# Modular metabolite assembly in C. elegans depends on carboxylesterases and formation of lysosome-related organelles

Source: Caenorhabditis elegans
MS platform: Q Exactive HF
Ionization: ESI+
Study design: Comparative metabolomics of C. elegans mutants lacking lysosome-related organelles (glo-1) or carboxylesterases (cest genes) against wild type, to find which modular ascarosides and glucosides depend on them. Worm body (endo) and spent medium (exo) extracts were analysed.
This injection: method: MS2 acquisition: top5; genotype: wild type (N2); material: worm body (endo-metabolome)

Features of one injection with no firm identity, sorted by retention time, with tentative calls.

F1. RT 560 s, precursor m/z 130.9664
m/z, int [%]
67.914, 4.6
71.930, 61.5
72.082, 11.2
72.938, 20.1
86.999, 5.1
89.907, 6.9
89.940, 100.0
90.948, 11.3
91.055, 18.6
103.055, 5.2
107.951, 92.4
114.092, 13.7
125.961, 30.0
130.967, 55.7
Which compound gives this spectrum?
Reads as inorganic or metal-containing ion.

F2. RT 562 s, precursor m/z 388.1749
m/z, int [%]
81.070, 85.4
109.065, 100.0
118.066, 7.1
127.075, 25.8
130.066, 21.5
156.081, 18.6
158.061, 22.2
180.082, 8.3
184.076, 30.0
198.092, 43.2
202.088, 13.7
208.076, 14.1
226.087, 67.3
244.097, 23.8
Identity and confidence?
Ranked ion formulas (unconfirmed): C21H26NO6+ (86% of fragment height). Assuming C21H26NO6+: fragment formulas: 244.097 C14H14NO3+, 226.087 C14H12NO2+, 208.076 C14H10NO+, 202.088 C12H12NO2+, 198.092 C13H12NO+, 184.076 C12H10NO+, 180.082 C13H10N+, 158.061 C10H8NO+, 156.081 C11H10N+, 130.066 C9H8N+, 127.075 C7H11O2+, 118.066 C8H8N+, 109.065 C7H9O+, 81.070 C6H9+.

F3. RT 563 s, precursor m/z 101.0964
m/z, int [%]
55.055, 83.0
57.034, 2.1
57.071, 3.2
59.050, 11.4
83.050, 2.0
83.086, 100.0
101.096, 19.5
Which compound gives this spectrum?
Likely formula C6H12O ([M+H]+, ion C6H13O+).
Peak formulas, by exact mass: 55.055 C4H7+ (C2H6O lost); 59.050 C3H7O+ (C3H6 lost); 83.086 C6H11+ (H2O lost); 101.096 C6H13O+ (precursor)

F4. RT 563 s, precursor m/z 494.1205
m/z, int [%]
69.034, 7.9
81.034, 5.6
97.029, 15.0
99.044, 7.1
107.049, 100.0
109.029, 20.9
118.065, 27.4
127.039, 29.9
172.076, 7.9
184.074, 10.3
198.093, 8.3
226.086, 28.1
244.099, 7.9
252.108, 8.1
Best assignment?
Small ions: 127.039 C6H7O3+, 118.065 C8H8N+, 109.029 C6H5O2+, 107.049 C7H7O+, 99.044 C5H7O2+, 97.029 C5H5O2+, 81.034 C5H5O+, 69.034 C4H5O+.

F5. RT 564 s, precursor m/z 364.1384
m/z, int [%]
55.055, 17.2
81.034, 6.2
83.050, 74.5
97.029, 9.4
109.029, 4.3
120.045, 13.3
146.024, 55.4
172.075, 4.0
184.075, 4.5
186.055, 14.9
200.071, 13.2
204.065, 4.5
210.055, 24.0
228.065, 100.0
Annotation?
Small ions: 97.029 C5H5O2+, 83.050 C5H7O+, 81.034 C5H5O+.

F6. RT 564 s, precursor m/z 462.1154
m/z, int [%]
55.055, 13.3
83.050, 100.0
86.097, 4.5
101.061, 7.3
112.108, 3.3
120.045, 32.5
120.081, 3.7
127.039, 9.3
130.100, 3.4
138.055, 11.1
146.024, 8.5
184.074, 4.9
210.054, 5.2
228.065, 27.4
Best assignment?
Tentative composition C18H25NO11P+.
Peak formulas, by exact mass: 55.055 C4H7+; 83.050 C5H7O+; 86.097 C5H12N+; 101.061 C5H9O2+; 120.045 C7H6NO+; 127.039 C6H7O3+; 138.055 C7H8NO2+; 184.074 C5H15NO4P+; 210.054 C6H13NO5P+; 228.065 C13H10NO3+

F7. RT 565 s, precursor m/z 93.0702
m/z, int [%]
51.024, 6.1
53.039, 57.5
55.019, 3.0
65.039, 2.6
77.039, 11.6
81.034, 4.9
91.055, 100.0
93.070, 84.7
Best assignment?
Ion formula C7H9+; adduct and structure open.

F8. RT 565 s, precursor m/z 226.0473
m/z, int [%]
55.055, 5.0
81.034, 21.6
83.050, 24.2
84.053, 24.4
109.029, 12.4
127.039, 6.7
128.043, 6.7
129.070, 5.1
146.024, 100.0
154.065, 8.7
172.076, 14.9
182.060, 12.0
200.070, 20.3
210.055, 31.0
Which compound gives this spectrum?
Likely formula C11H9NO3 ([M+Na]+, ion C11H9NNaO3+). This ion alone may not settle the call.
Peak formulas, by exact mass: 81.034 C5H5O+; 83.050 C5H7O+; 109.029 C6H5O2+; 127.039 C6H7O3+ (C5H2NNa lost); 129.070 C10H9+ (CNNaO3 lost)
